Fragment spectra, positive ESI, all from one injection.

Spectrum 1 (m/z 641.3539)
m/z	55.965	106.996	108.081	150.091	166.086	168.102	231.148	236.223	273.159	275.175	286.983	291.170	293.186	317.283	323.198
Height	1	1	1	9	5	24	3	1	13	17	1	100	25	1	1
Low-mass fragments fit 150.091 C9H12NO+. Tentative formulas, best first: C34H49N4O8+ 0.12. It comes off at 12.8 min.

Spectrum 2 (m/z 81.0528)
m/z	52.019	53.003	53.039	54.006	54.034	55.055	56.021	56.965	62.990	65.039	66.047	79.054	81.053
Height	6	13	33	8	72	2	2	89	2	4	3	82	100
Not annotated. It comes off at 12.8 min.

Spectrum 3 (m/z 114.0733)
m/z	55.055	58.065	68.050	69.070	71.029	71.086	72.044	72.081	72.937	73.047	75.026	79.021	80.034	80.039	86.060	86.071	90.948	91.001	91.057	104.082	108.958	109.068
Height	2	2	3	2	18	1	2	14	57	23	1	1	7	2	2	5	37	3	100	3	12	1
No annotation. It comes off at 12.8 min.

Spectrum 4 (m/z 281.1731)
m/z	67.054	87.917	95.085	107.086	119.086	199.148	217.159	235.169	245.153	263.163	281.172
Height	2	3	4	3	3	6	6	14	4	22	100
Precursor loses H2O to 263.163. Low-mass fragments fit 119.086 C9H11+, 107.086 C8H11+, 95.085 C7H11+, 67.054 C5H7+. It comes off at 12.8 min.

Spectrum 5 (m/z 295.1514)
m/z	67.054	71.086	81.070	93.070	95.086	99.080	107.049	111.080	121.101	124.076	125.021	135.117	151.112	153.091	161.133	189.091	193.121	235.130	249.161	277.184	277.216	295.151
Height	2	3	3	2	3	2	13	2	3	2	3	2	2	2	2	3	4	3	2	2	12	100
Best ion formula, uncertain: C14H24NaO5+. The call may need more than this one scan. It comes off at 12.8 min.
Peaks:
  67.054 = C5H7+
  71.086 = C5H11+
  81.070 = C6H9+
  93.070 = C7H9+
  95.086 = C7H11+
  99.080 = C6H11O+
  107.049 = C7H7O+
  111.080 = C7H11O+
  121.101 = C9H13+
  125.021 = C4H6NaO3+
  135.117 = C10H15+
  151.112 = C10H15O+
  153.091 = C9H13O2+
  161.133 = C12H17+
  189.091 = C12H13O2+
  193.121 = C10H18NaO2+
  235.130 = C12H20NaO3+ (C2H4O2 lost)
  295.151 = precursor
Chance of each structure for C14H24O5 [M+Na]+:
  CC(=O)OC1CC(C(C)(C)O)C(OC(C)=O)CC1C, p=0.20
  CC(=O)OCC(C)C1OCC(OC(C)=O)C(C)C1C, p=0.03
  CCC1(C(C)C)OC(OC(C)=O)C(OC(C)=O)C1C, p=0.03
  other, p=0.74

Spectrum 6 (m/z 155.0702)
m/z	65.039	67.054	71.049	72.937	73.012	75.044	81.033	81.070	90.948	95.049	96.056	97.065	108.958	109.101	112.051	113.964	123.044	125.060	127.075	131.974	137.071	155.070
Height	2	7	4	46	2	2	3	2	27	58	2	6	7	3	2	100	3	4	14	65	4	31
Composition C8H11O3+; not identified further. Much of the strong signal is not assigned to this ion. It comes off at 12.8 min.

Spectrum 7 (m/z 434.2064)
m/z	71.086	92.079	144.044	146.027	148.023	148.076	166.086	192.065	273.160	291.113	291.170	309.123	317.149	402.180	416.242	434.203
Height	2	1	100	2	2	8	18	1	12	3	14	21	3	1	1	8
C25H28N3O4+; most likely C25H27N3O4 as [M+H]+. No structure assigned. It comes off at 12.9 min.
Peaks:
  144.044 = C9H6NO+
  148.076 = C9H10NO+
  166.086 = C9H12NO2+
  273.160 = C16H21N2O2+
  291.170 = C16H23N2O3+
  309.123 = C18H17N2O3+
  434.203 = precursor

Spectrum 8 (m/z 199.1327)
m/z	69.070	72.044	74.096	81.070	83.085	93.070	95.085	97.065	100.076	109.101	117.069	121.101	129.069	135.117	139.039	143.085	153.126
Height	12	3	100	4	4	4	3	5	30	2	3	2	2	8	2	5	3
Composition C11H19O3+; not identified further. Much of the strong signal is not assigned to this ion. It comes off at 12.9 min.

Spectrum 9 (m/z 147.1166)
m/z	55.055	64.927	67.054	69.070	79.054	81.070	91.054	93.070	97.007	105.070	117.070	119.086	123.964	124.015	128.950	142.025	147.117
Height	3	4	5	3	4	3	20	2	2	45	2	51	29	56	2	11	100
Composition C11H15+; not identified further. May be an in-source fragment. It comes off at 12.9 min.
Peaks:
  55.055 = C4H7+ (C7H8 lost)
  67.054 = C5H7+ (C6H8 lost)
  69.070 = C5H9+ (C6H6 lost)
  79.054 = C6H7+ (C5H8 lost)
  81.070 = C6H9+ (C5H6 lost)
  91.054 = C7H7+ (C4H8 lost)
  93.070 = C7H9+ (C4H6 lost)
  105.070 = C8H9+ (C3H6 lost)
  119.086 = C9H11+ (C2H4 lost)
  147.117 = precursor

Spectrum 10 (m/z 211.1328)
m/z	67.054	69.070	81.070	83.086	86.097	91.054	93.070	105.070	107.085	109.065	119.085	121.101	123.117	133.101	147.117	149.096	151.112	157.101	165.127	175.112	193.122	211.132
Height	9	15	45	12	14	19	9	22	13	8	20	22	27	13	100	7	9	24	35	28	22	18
Precursor loses 2 H2O to 175.112, CH2O2 to 165.127, 3 H2O to 157.101, CH2O2 + H2O to 147.117. Low-mass fragments fit 165.127 C11H17O+, 151.112 C10H15O+, 149.096 C10H13O+, 147.117 C11H15+, 133.101 C10H13+, 123.117 C9H15+, 121.101 C9H13+, 119.085 C9H11+, 109.065 C7H9O+, 107.085 C8H11+, 105.070 C8H9+, 93.070 C7H9+, 91.054 C7H7+, 86.097 C5H12N+, 83.086 C6H11+, 81.070 C6H9+, 69.070 C5H9+, 67.054 C5H7+. Commonly read as 91.054 (benzyl or tropylium), though other structures fit. It comes off at 12.9 min.

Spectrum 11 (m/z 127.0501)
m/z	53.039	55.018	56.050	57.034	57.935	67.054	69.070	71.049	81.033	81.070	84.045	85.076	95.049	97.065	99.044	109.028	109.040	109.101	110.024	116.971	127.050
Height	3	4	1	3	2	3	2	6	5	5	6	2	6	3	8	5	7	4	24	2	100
Likely Thymine, Cc1cnc(O)nc1O (C5H6N2O2, [M+H]+). Class: Diazines. It comes off at 12.9 min.
Peaks:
  53.039 = C4H5+ (CH2N2O2 lost)
  55.018 = C3H3O+ (C2H4N2O lost)
  56.050 = C3H6N+ (C2HNO2 lost)
  57.034 = C3H5O+ (C2H2N2O lost)
  71.049 = C4H7O+ (CN2O lost)
  84.045 = C4H6NO+ (HNCO lost)
  109.040 = C5H5N2O+ (H2O lost)
  110.024 = C5H4NO2+ (NH3 lost)
  127.050 = precursor
Chance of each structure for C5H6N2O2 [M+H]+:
  Thymine, Cc1cnc(O)nc1O, p=0.86
  other, p=0.14

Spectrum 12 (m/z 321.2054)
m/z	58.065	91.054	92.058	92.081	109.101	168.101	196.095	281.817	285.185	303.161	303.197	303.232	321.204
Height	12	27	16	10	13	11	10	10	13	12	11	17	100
Best ion formula, uncertain: C19H29O4+. A better scan would help confirm this. It comes off at 12.9 min.

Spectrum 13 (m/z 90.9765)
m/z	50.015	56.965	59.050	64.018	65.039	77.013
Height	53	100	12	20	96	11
Unassigned. It comes off at 13.0 min.

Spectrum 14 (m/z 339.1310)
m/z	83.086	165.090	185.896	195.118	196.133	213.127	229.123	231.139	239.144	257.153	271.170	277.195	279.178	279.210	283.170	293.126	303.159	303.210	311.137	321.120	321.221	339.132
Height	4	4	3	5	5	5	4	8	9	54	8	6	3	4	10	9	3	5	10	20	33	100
Composition C17H20N2NaO4+; not identified further. Another ion of the same compound would help confirm this. It comes off at 13.0 min.

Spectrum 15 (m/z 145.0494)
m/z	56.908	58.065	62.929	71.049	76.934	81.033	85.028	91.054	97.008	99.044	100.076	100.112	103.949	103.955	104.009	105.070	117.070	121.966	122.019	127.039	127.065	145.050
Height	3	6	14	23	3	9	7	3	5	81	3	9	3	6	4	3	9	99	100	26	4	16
Composition C6H9O4+; not identified further. It comes off at 13.0 min.

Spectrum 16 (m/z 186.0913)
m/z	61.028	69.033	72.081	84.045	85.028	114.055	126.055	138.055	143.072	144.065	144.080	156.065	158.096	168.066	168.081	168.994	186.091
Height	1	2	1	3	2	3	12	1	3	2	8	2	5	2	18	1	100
C12H12NO+; most likely C12H11NO as [M+H]+. No structure assigned. It comes off at 13.0 min.
Peaks:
  69.033 = C4H5O+
  84.045 = C4H6NO+
  143.072 = C10H9N+•
  144.080 = C10H10N+ (C2H2O lost)
  158.096 = C11H12N+ (CO lost)
  168.081 = C12H10N+ (H2O lost)
  186.091 = precursor

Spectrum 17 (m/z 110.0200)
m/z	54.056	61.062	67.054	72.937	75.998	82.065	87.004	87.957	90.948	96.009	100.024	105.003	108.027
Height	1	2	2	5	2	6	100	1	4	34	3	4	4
Reads as magnesium adduct ion (MgC2H4N3O+). It comes off at 13.0 min.

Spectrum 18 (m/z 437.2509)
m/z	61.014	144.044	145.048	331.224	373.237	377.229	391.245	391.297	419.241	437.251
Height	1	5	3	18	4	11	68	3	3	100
Precursor loses CH2O2 to 391.245, C2H4O2 to 377.229. It comes off at 13.1 min.

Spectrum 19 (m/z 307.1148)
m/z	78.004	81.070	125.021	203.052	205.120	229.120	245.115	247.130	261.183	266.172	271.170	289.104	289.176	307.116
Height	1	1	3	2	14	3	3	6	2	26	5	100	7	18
C14H20NaO6+; most likely C14H20O6 as [M+Na]+. No structure assigned. It comes off at 13.1 min.
Peaks:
  205.120 = C11H18NaO2+
  289.104 = C14H18NaO5+ (H2O lost)
  307.116 = precursor

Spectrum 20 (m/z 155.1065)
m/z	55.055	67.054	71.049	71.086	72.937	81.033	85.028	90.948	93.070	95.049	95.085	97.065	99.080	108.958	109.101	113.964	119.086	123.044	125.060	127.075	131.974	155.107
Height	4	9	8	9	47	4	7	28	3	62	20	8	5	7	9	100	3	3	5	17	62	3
C9H15O2+; most likely C9H14O2 as [M+H]+. No structure assigned. Much of the strong signal is not assigned to this ion. It comes off at 13.1 min.

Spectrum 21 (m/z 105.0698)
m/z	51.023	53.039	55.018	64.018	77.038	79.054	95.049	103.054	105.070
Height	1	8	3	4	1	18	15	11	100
Composition C8H9+; not identified further. It comes off at 13.1 min.

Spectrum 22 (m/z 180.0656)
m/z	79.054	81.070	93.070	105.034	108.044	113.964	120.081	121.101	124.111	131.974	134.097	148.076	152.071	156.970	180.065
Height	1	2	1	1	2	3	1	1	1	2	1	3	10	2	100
C9H10NO3+; most likely C9H9NO3 as [M+H]+. No structure assigned. It comes off at 13.2 min.
Peaks:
  79.054 = C6H7+
  81.070 = C6H9+ (C3HNO3 lost)
  93.070 = C7H9+ (C2HNO3 lost)
  105.034 = C7H5O+ (C2H5NO2 lost)
  108.044 = C6H6NO+ (C3H4O2 lost)
  152.071 = C8H10NO2+ (CO lost)
  180.065 = precursor

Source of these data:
Sample origin: Homo sapiens
This injection: treatment: omnivore diet; extract: wet; method: LC-MS/MS positive, data-dependent MS2 setting IE1; material: stool
Title: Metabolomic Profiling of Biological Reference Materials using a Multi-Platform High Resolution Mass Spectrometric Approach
Keywords: Metabolomics, Biofluid
